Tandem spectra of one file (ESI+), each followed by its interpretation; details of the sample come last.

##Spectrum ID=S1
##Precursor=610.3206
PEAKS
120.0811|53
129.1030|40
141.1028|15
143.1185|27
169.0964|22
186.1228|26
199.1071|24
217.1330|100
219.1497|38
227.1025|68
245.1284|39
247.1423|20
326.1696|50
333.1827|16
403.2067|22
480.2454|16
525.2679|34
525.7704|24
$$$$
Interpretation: Fragments with one fitting formula: 143.1185 C7H15N2O+, 141.1028 C7H13N2O+, 129.1030 C6H13N2O+, 120.0811 C8H10N+. Possible markers: 120.0811 (phenylalanine immonium). Retention time: 251 s.

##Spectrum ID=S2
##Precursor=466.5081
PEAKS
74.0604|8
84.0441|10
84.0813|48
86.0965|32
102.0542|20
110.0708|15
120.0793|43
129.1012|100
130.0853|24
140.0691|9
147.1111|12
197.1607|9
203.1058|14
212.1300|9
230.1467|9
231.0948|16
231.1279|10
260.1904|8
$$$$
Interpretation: Fragments with one fitting formula: 86.0965 C5H12N+, 84.0813 C5H10N+, 84.0441 C4H6NO+, 74.0604 C3H8NO+. Possible markers: 86.0965 (leucine or isoleucine immonium), 84.0813 (lysine or pipecolate immonium). Retention time: 213 s.

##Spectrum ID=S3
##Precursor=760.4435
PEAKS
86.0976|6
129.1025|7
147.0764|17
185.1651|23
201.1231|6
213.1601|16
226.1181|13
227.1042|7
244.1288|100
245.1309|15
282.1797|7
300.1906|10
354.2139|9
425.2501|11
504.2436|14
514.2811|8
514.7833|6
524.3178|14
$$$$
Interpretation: Fragments with one fitting formula: 147.0764 C5H11N2O3+. Retention time: 240 s.

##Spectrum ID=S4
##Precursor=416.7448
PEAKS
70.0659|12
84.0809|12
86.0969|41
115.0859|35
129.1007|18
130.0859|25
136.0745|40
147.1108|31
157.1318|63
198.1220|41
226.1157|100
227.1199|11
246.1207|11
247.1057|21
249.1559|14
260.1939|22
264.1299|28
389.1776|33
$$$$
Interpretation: Fragments with one fitting formula: 86.0969 C5H12N+, 84.0809 C5H10N+, 70.0659 C4H8N+. Possible markers: 86.0969 (leucine or isoleucine immonium). Retention time: 212 s.

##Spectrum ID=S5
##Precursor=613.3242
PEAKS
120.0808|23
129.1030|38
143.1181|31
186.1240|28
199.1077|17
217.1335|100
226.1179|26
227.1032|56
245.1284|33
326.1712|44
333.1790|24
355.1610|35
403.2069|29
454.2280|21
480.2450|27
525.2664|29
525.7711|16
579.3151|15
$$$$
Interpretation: Fragments with one fitting formula: 129.1030 C6H13N2O+, 120.0808 C8H10N+. Possible markers: 120.0808 (phenylalanine immonium). Retention time: 251 s.

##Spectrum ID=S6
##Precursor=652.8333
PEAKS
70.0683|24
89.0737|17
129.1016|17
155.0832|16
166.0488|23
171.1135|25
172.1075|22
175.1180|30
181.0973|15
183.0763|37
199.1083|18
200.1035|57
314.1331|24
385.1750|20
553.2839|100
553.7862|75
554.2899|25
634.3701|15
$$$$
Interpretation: Fragments with one fitting formula: 171.1135 C8H15N2O2+. Retention time: 209 s.

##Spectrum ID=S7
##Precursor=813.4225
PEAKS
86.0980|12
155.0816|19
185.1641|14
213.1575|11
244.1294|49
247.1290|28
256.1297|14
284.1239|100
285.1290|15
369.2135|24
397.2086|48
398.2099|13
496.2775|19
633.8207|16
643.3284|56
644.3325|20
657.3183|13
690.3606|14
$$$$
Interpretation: Unassigned. Retention time: 240 s.

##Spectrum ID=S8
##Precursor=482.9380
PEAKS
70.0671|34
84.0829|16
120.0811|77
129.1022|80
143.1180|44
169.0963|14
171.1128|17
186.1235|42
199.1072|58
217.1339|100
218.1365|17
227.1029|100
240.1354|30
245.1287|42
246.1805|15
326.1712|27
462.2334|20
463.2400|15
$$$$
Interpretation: Fragments with one fitting formula: 120.0811 C8H10N+. Possible markers: 120.0811 (phenylalanine immonium). Retention time: 244 s.

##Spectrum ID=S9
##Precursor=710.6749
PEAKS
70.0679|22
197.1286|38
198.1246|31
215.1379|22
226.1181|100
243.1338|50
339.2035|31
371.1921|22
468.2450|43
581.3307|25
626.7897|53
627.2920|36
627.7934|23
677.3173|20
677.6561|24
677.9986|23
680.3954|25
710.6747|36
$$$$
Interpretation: Not annotated. Retention time: 248 s.

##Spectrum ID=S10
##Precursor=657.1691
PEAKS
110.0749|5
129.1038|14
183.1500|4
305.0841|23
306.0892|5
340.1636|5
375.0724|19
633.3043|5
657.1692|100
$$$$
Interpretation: [M+Na]+ of C24H34N4O14S; a weak lead is COc1cc(NS(=O)(=O)c2ccc(NC3OC(CO)C(OC4OC(CO)C(O)C(O)C4O)C(O)C3O)cc2)nc(OC)n1 or something close to it. Another ion of the same compound would help confirm this. Estimated probability 0.69. Retention time: 212 s.
Peaks: 657.1692 precursor | 340.1636 C17H23N3NaO3+ | 183.1500 C10H19N2O+ | 129.1038 C6H13N2O+

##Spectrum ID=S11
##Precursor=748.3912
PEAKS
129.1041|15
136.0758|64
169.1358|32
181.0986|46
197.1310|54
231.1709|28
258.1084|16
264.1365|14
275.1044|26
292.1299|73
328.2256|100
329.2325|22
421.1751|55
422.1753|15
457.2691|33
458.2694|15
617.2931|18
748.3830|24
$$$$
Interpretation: [M+H]+ of C35H53N7O11; a weak lead is CC(C)CC(NC(=O)C(NC(=O)C1CCCN1C(=O)C(CCC(=O)O)NC(=O)C(CCC(N)=O)NC(=O)C(N)Cc1ccc(O)cc1)C(C)C)C(=O)O or something close to it. Class: Carboxylic acids and derivatives. Estimated probability 0.51. Retention time: 226 s.
Peaks: 748.3830 precursor | 617.2931 C29H41N6O9+ | 292.1299 C14H18N3O4+ | 231.1709 C11H23N2O3+ | 181.0986 C9H13N2O2+ | 136.0758 C8H10NO+
Structure candidates for C35H53N7O11 [M+H]+, most likely first: CC(C)CC(NC(=O)C(NC(=O)C1CCCN1C(=O)C(CCC(=O)O)NC(=O)C(CCC(N)=O)NC(=O)C(N)Cc1ccc(O)cc1)C(C)C)C(=O)O, p=0.51 | something else, p=0.49

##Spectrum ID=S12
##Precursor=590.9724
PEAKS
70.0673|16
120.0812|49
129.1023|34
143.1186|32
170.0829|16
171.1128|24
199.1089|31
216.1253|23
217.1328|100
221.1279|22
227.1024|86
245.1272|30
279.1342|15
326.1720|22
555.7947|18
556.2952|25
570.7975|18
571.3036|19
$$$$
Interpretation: Fragments with one fitting formula: 143.1186 C7H15N2O+, 120.0812 C8H10N+. Possible markers: 120.0812 (phenylalanine immonium). Retention time: 241 s.

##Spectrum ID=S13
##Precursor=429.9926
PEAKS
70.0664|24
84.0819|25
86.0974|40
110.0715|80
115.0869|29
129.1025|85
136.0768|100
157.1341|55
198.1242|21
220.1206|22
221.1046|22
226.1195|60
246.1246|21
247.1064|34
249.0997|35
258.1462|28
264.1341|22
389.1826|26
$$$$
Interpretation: Fragments with one fitting formula: 157.1341 C8H17N2O+, 136.0768 C8H10NO+, 115.0869 C5H11N2O+, 110.0715 C5H8N3+, 86.0974 C5H12N+. Possible markers: 136.0768 (tyrosine immonium), 110.0715 (histidine immonium), 86.0974 (leucine or isoleucine immonium). Retention time: 219 s.

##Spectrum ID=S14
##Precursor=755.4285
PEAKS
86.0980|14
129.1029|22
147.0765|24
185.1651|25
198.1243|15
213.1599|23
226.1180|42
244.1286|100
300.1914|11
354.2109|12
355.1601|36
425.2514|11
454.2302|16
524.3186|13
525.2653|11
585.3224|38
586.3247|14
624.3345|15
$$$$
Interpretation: C34H59N8O11+; most likely C34H58N8O11 as [M+H]+. No structure assigned. A better scan would help confirm this. Estimated probability 0.81. Retention time: 241 s.
Peaks: 585.3224 C21H45N8O11+ | 525.2653 C18H37N8O10+ | 354.2109 C11H28N7O6+ | 300.1914 C12H24N6O3+• | 244.1286 C8H16N6O3+• | 213.1599 C11H21N2O2+ | 198.1243 C9H16N3O2+ | 185.1651 C10H21N2O+ | 147.0765 C5H11N2O3+ | 129.1029 C6H13N2O+

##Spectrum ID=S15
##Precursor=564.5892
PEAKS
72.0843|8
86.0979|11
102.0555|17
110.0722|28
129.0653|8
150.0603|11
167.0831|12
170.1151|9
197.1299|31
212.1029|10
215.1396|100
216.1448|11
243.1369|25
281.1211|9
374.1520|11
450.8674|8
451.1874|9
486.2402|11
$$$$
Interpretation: Fragments with one fitting formula: 102.0555 C4H8NO2+. Retention time: 222 s.

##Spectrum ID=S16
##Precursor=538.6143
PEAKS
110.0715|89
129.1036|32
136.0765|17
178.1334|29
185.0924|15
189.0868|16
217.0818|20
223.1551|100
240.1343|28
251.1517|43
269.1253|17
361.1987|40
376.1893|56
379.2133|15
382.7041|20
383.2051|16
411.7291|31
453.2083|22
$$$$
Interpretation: Fragments with one fitting formula: 136.0765 C8H10NO+, 110.0715 C5H8N3+. Possible markers: 136.0765 (tyrosine immonium), 110.0715 (histidine immonium). Retention time: 203 s.

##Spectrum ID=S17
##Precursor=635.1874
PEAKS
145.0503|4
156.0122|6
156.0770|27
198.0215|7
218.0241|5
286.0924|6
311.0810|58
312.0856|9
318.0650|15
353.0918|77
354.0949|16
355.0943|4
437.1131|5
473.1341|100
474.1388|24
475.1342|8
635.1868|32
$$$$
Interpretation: Likely COc1cc(NS(=O)(=O)c2ccc(NC3OC(CO)C(OC4OC(CO)C(O)C(O)C4O)C(O)C3O)cc2)nc(OC)n1 or a close isomer (C24H34N4O14S, [M+H]+). Estimated probability 0.74. Retention time: 211 s.
Peaks: 635.1868 precursor | 318.0650 C12H16NO7S+ | 286.0924 C12H16NO7+ | 156.0770 C6H10N3O2+ | 156.0122 C6H6NO2S+ | 145.0503 C6H9O4+
Structure candidates for C24H34N4O14S [M+H]+, most likely first: COc1cc(NS(=O)(=O)c2ccc(NC3OC(CO)C(OC4OC(CO)C(O)C(O)C4O)C(O)C3O)cc2)nc(OC)n1, p=0.74 | something else, p=0.26

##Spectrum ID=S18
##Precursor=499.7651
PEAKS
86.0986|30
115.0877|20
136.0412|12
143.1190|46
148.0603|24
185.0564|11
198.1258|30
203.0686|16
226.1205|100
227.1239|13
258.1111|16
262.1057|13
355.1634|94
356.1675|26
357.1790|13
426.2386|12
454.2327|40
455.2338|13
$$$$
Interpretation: Fragments with one fitting formula: 143.1190 C7H15N2O+, 115.0877 C5H11N2O+. Retention time: 229 s.

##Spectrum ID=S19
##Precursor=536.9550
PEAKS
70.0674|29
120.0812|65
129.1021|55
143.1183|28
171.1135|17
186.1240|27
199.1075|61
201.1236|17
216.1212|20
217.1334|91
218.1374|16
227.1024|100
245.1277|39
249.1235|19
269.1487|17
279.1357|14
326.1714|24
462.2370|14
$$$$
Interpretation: Fragments with one fitting formula: 171.1135 C8H15N2O2+, 143.1183 C7H15N2O+, 120.0812 C8H10N+. Possible markers: 120.0812 (phenylalanine immonium). Retention time: 242 s.

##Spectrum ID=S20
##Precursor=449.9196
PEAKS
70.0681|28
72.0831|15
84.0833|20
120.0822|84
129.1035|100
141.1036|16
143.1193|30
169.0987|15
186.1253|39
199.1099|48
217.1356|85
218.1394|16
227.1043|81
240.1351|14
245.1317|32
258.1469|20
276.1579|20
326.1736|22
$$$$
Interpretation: Fragments with one fitting formula: 143.1193 C7H15N2O+, 141.1036 C7H13N2O+, 129.1035 C6H13N2O+. Retention time: 235 s.

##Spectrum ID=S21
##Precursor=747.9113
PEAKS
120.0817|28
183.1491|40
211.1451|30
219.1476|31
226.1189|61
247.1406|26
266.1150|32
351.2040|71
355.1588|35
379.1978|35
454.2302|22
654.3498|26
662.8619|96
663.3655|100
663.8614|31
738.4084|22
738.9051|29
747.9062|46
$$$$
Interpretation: Fragments with one fitting formula: 120.0817 C8H10N+. Possible markers: 120.0817 (phenylalanine immonium). Retention time: 253 s.

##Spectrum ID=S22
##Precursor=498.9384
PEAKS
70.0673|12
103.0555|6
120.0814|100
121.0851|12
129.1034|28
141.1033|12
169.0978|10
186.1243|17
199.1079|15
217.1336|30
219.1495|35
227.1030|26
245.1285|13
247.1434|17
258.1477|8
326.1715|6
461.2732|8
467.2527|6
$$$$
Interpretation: Fragments with one fitting formula: 169.0978 C8H13N2O2+, 141.1033 C7H13N2O+, 129.1034 C6H13N2O+, 120.0814 C8H10N+. Possible markers: 120.0814 (phenylalanine immonium). Retention time: 255 s.

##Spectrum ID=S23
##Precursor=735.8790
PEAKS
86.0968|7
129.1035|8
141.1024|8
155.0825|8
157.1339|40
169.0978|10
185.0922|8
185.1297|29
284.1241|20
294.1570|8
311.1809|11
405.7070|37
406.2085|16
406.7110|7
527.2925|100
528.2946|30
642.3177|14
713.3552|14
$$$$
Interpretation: Fragments with one fitting formula: 169.0978 C8H13N2O2+, 155.0825 C7H11N2O2+, 129.1035 C6H13N2O+, 86.0968 C5H12N+. Retention time: 247 s.

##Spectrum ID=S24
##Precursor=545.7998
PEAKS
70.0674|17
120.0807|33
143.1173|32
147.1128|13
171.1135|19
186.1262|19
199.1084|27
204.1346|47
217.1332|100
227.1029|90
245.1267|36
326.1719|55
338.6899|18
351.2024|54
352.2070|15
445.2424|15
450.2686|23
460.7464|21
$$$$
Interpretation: Fragments with one fitting formula: 171.1135 C8H15N2O2+, 147.1128 C6H15N2O2+, 120.0807 C8H10N+. Possible markers: 120.0807 (phenylalanine immonium). Retention time: 252 s.

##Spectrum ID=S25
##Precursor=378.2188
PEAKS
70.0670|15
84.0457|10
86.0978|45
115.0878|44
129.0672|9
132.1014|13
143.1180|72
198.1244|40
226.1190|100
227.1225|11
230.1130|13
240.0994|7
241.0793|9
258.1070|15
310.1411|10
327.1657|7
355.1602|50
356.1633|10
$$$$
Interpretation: Fragments with one fitting formula: 115.0878 C5H11N2O+. Retention time: 239 s.

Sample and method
Source given for the study: food metagenome
Instrument: maXis
Study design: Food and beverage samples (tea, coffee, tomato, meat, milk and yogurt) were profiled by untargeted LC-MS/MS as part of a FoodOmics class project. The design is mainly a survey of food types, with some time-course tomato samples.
Material: yogurt
Extract: ethanol
Method: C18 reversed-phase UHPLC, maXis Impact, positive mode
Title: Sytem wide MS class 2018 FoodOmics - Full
